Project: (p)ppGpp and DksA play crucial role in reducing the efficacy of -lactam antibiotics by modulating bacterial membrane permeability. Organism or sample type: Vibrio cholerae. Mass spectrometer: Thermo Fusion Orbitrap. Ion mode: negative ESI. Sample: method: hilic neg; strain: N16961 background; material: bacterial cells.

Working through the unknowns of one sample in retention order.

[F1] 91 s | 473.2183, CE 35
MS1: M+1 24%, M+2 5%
- 59.014=100 C2H3O2-
- 108.902=6
Annotation: Best ion formula, uncertain: C26H33O8-. A better scan would help confirm this.

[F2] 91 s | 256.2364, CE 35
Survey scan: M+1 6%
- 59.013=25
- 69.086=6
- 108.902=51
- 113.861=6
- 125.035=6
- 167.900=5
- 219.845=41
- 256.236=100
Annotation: Composition C16H31O2-; not identified further. The selected precursor is its M+1 isotope peak.

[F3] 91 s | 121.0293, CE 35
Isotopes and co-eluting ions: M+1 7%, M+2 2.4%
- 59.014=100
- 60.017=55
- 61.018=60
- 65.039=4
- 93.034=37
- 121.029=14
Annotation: C7H5O2-; most likely C7H6O2 as [M-H]-. No structure assigned.

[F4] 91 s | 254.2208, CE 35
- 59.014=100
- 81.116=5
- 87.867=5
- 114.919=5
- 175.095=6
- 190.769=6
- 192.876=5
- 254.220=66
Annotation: Best ion formula, uncertain: C16H29O2-. The selected precursor is its M+1 isotope peak.

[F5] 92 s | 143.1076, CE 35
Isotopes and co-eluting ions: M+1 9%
- 59.014=100 C2H3O2-
- 143.107=26 C8H15O2- precursor
Annotation: C8H15O2-; most likely C8H16O2 as [M-H]-. No structure assigned.
Chance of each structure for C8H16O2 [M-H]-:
  Hexyl acetate, CCCCCCOC(C)=O (0.09)
  octanoate, CCCCCCCC(=O)O (0.09)
  other (0.82)

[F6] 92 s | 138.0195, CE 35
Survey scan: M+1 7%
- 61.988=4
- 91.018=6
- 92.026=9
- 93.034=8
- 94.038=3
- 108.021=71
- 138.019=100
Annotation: C6H4NO3-; most likely C6H5NO3 as [M-H]-. No structure assigned.

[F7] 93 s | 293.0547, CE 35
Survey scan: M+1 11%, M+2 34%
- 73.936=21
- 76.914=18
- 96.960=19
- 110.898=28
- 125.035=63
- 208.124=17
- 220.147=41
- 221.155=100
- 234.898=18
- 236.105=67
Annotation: Best ion formula, uncertain: C10H14ClN2O6-. A better scan would help confirm this. Some main peaks are unassigned, so the spectrum may be mixed.

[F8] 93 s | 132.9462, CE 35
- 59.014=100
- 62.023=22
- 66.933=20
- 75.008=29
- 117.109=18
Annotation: Not annotated. The spectrum may be mixed.

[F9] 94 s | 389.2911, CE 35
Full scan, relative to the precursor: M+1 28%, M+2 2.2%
- 59.014=100 C2H3O2-
Annotation: Best ion formula, uncertain: C21H41O6-.

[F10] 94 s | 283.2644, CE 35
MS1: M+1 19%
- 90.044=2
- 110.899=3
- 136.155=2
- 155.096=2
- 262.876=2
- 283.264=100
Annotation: Best ion formula, uncertain: C18H35O2-.

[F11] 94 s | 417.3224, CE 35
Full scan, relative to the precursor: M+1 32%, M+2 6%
- 59.014=100 C2H3O2-
Annotation: Best ion formula, uncertain: C23H45O6-.

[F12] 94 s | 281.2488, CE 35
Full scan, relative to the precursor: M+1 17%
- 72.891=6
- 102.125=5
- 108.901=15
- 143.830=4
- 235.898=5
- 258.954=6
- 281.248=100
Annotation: Best ion formula, uncertain: C18H33O2-.

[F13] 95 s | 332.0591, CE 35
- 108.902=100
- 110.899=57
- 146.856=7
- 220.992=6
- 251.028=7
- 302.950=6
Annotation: Reads as inorganic or metal-containing ion. A better scan would help confirm this. The spectrum may be mixed.

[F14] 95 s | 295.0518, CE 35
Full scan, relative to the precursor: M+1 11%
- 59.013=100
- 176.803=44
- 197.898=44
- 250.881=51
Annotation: Reads as inorganic or metal-containing ion.

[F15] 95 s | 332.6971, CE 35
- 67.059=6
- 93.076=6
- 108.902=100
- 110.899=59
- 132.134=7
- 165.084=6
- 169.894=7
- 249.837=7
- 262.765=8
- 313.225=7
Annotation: Reads as inorganic or metal-containing ion. The spectrum may be mixed.

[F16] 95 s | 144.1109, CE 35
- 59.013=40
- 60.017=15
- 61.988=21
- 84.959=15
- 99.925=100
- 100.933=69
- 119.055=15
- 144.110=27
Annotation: Composition C8H15O2-; not identified further. The selected precursor is its M+1 isotope peak. The spectrum may be mixed.

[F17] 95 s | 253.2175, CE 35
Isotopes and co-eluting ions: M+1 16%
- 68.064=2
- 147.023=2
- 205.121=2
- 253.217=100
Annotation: Best ion formula, uncertain: C16H29O2-.

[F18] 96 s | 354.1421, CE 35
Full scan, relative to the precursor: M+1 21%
- 59.013=11 C2H3O2-
- 108.902=6
- 162.078=100 C7H8N5-
Annotation: C14H20N5O6-; most likely C12H17N5O4 as [M+CH3COO]-. No structure assigned.
Chance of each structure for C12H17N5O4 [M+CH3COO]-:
  N6,N6-Dimethyladenosine, CN(C)c1ncnc2c1ncn2C1OC(CO)C(O)C1O (0.18)
  n6-ethyladenosine, CCNc1ncnc2c1ncn2C1OC(CO)C(O)C1O (0.04)
  other (0.78)

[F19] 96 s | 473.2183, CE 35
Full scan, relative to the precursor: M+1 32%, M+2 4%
- 59.014=100 C2H3O2-
- 108.901=8
Annotation: Best ion formula, uncertain: C26H33O8-. A better scan would help confirm this.

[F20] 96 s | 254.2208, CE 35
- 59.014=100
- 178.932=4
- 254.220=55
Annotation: Best ion formula, uncertain: C16H29O2-. The selected precursor is its M+1 isotope peak.

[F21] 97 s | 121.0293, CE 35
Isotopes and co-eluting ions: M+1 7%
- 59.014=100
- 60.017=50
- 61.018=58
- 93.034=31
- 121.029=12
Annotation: C7H5O2-; most likely C7H6O2 as [M-H]-. No structure assigned.

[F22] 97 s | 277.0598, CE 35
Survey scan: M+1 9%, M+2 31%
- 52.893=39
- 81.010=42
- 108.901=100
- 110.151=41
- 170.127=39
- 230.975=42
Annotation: Best ion formula, uncertain: C10H14ClN2O5-. Some main peaks are unassigned, so the spectrum may be mixed.

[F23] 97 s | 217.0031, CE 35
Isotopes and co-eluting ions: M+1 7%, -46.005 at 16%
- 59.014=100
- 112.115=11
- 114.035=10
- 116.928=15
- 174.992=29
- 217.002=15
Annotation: Mass differences fit C2H2O to 174.992.

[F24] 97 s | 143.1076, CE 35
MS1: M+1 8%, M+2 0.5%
- 59.014=100 C2H3O2-
- 143.107=32 C8H15O2- precursor
Annotation: C8H15O2-; most likely C8H16O2 as [M-H]-. No structure assigned.
Chance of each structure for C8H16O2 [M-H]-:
  Hexyl acetate, CCCCCCOC(C)=O (0.25)
  other (0.75)

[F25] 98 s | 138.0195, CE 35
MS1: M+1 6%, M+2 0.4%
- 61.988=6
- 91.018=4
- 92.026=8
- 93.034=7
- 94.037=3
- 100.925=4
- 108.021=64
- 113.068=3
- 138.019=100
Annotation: C6H4NO3-; most likely C6H5NO3 as [M-H]-. No structure assigned.

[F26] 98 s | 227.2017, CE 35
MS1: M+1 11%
- 59.013=15 C2H3O2-
- 59.015=4
- 70.959=3
- 125.048=4
- 181.179=4
- 227.201=100 C14H27O2- precursor
Annotation: C14H27O2-; most likely C14H28O2 as [M-H]-. No structure assigned.
Chance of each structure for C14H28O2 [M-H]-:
  Dodecyl acetate, CCCCCCCCCCCCOC(C)=O (0.25)
  dodecan-6-yl acetate, CCCCCCC(CCCCC)OC(C)=O (0.03)
  other (0.72)

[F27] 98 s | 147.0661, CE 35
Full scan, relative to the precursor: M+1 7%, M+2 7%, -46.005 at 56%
- 59.013=25 C2H3O2-
- 60.887=7
- 61.988=38
- 71.050=100 C4H7O-
- 81.117=8
- 92.956=7
- 120.119=8
- 147.066=31 C6H11O4- precursor
Annotation: Composition C6H11O4-; not identified further. A better scan would help confirm this.

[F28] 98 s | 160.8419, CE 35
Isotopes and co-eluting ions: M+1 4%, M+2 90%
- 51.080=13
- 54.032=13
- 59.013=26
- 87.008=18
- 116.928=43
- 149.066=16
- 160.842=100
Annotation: Reads as inorganic or metal-containing ion. A better scan would help confirm this.

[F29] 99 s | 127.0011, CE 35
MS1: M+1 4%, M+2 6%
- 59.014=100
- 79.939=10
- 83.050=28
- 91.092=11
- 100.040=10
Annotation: Unassigned.
